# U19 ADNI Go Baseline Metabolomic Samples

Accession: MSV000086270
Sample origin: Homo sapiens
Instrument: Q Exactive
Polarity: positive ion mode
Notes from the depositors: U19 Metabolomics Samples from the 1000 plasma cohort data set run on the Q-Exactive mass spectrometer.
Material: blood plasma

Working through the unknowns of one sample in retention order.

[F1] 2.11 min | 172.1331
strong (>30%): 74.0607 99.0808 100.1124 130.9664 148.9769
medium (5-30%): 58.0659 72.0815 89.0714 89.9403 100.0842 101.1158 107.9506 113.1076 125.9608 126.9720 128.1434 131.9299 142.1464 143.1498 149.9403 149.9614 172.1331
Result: Ion C9H18NO2+, likely [M+H]+ of C9H17NO2; structure open. Estimated probability 0.84.
Peak assignments: 58.0659 C3H8N+ | 72.0815 C4H10N+ | 74.0607 C3H8NO+ | 99.0808 C6H11O+ | 100.1124 C6H14N+ | 128.1434 C8H18N+ | 172.1331 C9H18NO2+ (precursor)

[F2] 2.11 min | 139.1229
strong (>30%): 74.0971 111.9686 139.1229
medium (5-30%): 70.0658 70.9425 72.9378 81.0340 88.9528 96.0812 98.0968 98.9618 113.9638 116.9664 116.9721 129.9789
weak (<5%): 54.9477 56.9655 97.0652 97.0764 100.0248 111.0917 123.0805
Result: Ion formula probably C8H15N2+. This spectrum alone may not be enough to confirm it. Some main peaks are unassigned, so the spectrum may be mixed.

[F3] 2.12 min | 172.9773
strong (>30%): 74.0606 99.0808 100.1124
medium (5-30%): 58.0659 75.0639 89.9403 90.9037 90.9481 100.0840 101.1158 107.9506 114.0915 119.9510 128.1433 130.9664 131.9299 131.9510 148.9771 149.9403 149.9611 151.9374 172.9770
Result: Likely inorganic or metal-containing ion. A better scan would help confirm this. Estimated probability 0.78.

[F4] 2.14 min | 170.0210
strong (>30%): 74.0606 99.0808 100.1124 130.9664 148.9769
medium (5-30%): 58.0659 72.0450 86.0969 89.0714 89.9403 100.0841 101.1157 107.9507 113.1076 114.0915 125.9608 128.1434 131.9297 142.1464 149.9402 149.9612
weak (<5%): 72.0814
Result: Composition C8H5NNaO2+; not identified further. This ion alone may not settle the call. Some main peaks are unassigned, so the spectrum may be mixed.

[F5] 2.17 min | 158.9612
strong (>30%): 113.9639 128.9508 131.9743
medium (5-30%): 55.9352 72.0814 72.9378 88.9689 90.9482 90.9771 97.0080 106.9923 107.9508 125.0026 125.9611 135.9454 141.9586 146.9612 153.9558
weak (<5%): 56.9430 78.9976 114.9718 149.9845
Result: Likely inorganic or metal-containing ion. Estimated probability 0.80.

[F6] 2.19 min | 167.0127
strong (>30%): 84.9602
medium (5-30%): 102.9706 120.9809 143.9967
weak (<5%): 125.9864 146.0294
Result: Likely inorganic or metal-containing ion. Estimated probability 0.80.

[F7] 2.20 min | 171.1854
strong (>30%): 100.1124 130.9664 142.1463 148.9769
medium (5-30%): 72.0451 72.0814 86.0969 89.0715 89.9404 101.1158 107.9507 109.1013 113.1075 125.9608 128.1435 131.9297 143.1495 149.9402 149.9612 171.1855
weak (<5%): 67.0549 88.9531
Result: Ion C10H23N2+, likely [M+H]+ of C10H22N2; structure open. Estimated probability 0.87.
Ranked candidates for C10H22N2 [M+H]+: N,N,N',N'-tetraethylethene-1,2-diamine, CCN(C=CN(CC)CC)CC, p=0.17 | something else, p=0.83
Peak assignments: 72.0814 C4H10N+ | 86.0969 C5H12N+ | 100.1124 C6H14N+ | 113.1075 C6H13N2+ | 128.1435 C8H18N+ | 171.1855 C10H23N2+ (precursor)

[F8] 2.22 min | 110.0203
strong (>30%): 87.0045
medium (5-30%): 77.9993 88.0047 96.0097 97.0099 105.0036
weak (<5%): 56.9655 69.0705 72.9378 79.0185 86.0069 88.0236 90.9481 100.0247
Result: Reads as magnesium adduct ion (MgC2H4N3O+). Estimated probability 0.91.
